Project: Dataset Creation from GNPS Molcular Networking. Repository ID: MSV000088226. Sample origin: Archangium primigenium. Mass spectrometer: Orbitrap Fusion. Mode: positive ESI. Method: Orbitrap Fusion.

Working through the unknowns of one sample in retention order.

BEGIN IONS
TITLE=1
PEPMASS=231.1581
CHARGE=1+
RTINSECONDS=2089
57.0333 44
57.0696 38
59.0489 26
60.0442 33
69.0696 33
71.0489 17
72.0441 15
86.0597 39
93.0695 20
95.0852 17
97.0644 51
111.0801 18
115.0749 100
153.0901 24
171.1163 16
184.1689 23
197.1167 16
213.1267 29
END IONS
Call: Likely formula C12H22O4 ([M+H]+, ion C12H23O4+). Estimated probability 0.85.
Fragment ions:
- 197.1167 C11H17O3+ (loss of CH6O)
- 153.0901 C9H13O2+ (loss of C3H10O2)
- 115.0749 C6H11O2+ (loss of C6H12O2)
- 111.0801 C7H11O+ (loss of C5H12O3)
- 97.0644 C6H9O+ (loss of C6H14O3)
- 95.0852 C7H11+ (loss of C5H12O4)
- 93.0695 C7H9+ (loss of C5H14O4)
- 71.0489 C4H7O+ (loss of C8H16O3)
- 69.0696 C5H9+ (loss of C7H14O4)
- 59.0489 C3H7O+ (loss of C9H16O3)
- 57.0696 C4H9+ (loss of C8H14O4)
- 57.0333 C3H5O+ (loss of C9H18O3)

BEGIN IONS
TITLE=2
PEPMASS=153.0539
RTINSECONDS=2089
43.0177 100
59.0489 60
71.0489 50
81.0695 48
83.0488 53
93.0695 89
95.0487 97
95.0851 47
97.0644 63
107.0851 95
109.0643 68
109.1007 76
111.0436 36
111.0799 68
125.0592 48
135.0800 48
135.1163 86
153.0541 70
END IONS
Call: Likely formula C8H8O3 ([M+H]+, ion C8H9O3+). Estimated probability 0.89.
Fragment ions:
- 153.0541 C8H9O3+ (precursor)
- 125.0592 C7H9O2+ (loss of CO)
- 111.0436 C6H7O2+ (loss of C2H2O)
- 109.0643 C7H9O+ (loss of CO2)
- 97.0644 C6H9O+ (loss of C2O2)
- 95.0487 C6H7O+ (loss of C2H2O2)
- 83.0488 C5H7O+ (loss of C3H2O2)
- 81.0695 C6H9+ (loss of C2O3)
- 71.0489 C4H7O+ (loss of C4H2O2)
- 43.0177 C2H3O+ (loss of C6H6O2)

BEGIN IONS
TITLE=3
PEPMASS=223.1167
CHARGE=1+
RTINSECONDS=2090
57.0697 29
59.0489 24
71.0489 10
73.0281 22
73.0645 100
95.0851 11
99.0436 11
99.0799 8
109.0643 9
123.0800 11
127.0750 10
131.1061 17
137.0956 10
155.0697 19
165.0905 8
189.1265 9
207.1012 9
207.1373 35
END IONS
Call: Likely formula C9H18O6 ([M+H]+, ion C9H19O6+). Estimated probability 0.86.
Fragment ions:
- 155.0697 C8H11O3+ (loss of CH8O3)
- 131.1061 C7H15O2+ (loss of C2H4O4)
- 127.0750 C7H11O2+ (loss of C2H8O4)
- 123.0800 C8H11O+ (loss of CH8O5)
- 109.0643 C7H9O+ (loss of C2H10O5)
- 99.0799 C6H11O+ (loss of C3H8O5)
- 99.0436 C5H7O2+ (loss of C4H12O4)
- 95.0851 C7H11+ (loss of C2H8O6)
- 73.0645 C4H9O+ (loss of C5H10O5)
- 73.0281 C3H5O2+ (loss of C6H14O4)
- 71.0489 C4H7O+ (loss of C5H12O5)
- 59.0489 C3H7O+ (loss of C6H12O5)
- 57.0697 C4H9+ (loss of C5H10O6)

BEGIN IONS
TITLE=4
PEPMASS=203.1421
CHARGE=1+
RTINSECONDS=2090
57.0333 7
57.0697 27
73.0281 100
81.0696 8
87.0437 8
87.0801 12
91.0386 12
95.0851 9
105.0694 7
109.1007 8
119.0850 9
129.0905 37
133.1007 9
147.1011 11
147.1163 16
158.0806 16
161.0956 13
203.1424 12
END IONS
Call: Ion formula C14H19O+; adduct and structure open. Much of the strong signal is not assigned to this ion.

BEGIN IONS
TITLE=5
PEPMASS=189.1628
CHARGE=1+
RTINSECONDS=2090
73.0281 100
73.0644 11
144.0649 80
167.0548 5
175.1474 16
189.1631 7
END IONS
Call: Ion formula C14H21+; adduct and structure open. May be an in-source fragment. Much of the strong signal is not assigned to this ion.

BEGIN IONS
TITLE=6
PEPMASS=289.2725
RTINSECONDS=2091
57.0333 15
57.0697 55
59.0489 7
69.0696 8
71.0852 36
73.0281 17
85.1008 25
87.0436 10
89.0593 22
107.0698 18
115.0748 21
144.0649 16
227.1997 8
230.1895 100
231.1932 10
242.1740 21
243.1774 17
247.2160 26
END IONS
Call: Likely formula C17H36O3 ([M+H]+, ion C17H37O3+). Estimated probability 0.88.
Fragment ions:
- 227.1997 C14H27O2+ (loss of C3H10O)
- 115.0748 C6H11O2+ (loss of C11H26O)
- 107.0698 C4H11O3+ (loss of C13H26)
- 87.0436 C4H7O2+
- 85.1008 C6H13+
- 73.0281 C3H5O2+
- 71.0852 C5H11+
- 69.0696 C5H9+
- 59.0489 C3H7O+
- 57.0697 C4H9+
- 57.0333 C3H5O+

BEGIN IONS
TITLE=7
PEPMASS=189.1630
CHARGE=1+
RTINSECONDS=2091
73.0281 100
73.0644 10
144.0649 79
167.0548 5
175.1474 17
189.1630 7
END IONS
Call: Ion formula C14H21+; adduct and structure open. May be an in-source fragment. Much of the strong signal is not assigned to this ion.

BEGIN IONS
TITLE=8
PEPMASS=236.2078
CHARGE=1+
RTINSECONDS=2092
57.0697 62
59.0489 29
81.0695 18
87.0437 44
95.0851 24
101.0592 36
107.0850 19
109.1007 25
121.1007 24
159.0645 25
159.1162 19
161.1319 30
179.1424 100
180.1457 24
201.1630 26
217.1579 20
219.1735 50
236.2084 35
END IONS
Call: Likely formula C16H26O ([M+H]+, ion C16H27O+). What was isolated is the M+1 isotope of that ion. Estimated probability 0.88.

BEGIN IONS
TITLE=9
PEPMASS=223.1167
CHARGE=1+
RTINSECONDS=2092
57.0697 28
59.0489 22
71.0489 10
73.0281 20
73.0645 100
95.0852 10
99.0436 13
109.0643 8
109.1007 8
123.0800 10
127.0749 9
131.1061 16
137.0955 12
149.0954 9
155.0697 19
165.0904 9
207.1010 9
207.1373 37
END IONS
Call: Likely formula C9H18O6 ([M+H]+, ion C9H19O6+). Estimated probability 0.86.
Fragment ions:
- 155.0697 C8H11O3+ (loss of CH8O3)
- 131.1061 C7H15O2+ (loss of C2H4O4)
- 127.0749 C7H11O2+ (loss of C2H8O4)
- 123.0800 C8H11O+ (loss of CH8O5)
- 109.1007 C8H13+ (loss of CH6O6)
- 109.0643 C7H9O+ (loss of C2H10O5)
- 99.0436 C5H7O2+ (loss of C4H12O4)
- 95.0852 C7H11+ (loss of C2H8O6)
- 73.0645 C4H9O+ (loss of C5H10O5)
- 73.0281 C3H5O2+ (loss of C6H14O4)
- 71.0489 C4H7O+ (loss of C5H12O5)
- 59.0489 C3H7O+ (loss of C6H12O5)
- 57.0697 C4H9+ (loss of C5H10O6)

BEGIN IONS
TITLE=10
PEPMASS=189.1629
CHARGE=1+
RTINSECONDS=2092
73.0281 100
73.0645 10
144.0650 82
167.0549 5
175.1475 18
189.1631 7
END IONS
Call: Ion formula C14H21+; adduct and structure open. May be an in-source fragment. Much of the strong signal is not assigned to this ion.

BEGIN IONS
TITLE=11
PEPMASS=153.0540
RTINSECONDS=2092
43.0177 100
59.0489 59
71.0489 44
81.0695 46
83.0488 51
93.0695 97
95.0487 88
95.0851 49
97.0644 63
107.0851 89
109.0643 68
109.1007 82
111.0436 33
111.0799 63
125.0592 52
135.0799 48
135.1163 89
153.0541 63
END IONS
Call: Likely formula C8H8O3 ([M+H]+, ion C8H9O3+). Estimated probability 0.89.
Fragment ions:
- 153.0541 C8H9O3+ (precursor)
- 125.0592 C7H9O2+ (loss of CO)
- 111.0436 C6H7O2+ (loss of C2H2O)
- 109.0643 C7H9O+ (loss of CO2)
- 97.0644 C6H9O+ (loss of C2O2)
- 95.0487 C6H7O+ (loss of C2H2O2)
- 83.0488 C5H7O+ (loss of C3H2O2)
- 81.0695 C6H9+ (loss of C2O3)
- 71.0489 C4H7O+ (loss of C4H2O2)
- 43.0177 C2H3O+ (loss of C6H6O2)

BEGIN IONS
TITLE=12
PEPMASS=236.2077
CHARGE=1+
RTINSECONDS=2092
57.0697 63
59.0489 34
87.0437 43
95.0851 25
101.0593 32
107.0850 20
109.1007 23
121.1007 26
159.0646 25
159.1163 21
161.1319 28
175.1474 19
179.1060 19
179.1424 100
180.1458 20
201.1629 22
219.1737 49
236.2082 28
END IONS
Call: Likely formula C16H26O ([M+H]+, ion C16H27O+). What was isolated is the M+1 isotope of that ion. Estimated probability 0.88.

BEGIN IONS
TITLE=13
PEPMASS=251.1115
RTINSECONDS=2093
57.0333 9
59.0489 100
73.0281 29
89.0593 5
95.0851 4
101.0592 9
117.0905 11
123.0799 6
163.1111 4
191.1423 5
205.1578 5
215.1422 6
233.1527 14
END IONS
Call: Small ions: 117.0905 C6H13O2+, 101.0592 C5H9O2+, 89.0593 C4H9O2+, 73.0281 C3H5O2+, 59.0489 C3H7O+, 57.0333 C3H5O+. Formula candidates: C10H19O7+ 0.49.

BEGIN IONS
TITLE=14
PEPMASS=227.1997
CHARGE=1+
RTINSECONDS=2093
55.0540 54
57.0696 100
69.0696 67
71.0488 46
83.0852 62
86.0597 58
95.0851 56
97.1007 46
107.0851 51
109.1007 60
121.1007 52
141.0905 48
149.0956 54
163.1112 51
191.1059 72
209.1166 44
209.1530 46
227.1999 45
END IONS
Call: A weak lead: FA 14:1, C14H26O2, [M+H]+. Estimated probability 0.55.
Fragment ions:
- 227.1999 C14H27O2+ (precursor)
- 141.0905 C8H13O2+ (loss of C6H14)
- 121.1007 C9H13+ (loss of C5H14O2)
- 109.1007 C8H13+ (loss of C6H14O2)
- 107.0851 C8H11+ (loss of C6H16O2)
- 97.1007 C7H13+ (loss of C7H14O2)
- 95.0851 C7H11+ (loss of C7H16O2)
- 83.0852 C6H11+ (loss of C8H16O2)
- 71.0488 C4H7O+ (loss of C10H20O)
- 69.0696 C5H9+ (loss of C9H18O2)
- 57.0696 C4H9+ (loss of C10H18O2)
- 55.0540 C4H7+ (loss of C10H20O2)

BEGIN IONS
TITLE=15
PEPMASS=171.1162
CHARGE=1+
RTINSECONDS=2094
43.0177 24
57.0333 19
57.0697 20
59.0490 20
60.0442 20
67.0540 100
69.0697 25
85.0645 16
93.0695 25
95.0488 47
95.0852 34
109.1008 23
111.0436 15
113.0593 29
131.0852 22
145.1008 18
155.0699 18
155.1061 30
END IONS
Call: Tentative composition C13H15+. The call may need more than this one scan. Much of the strong signal is not assigned to this ion.
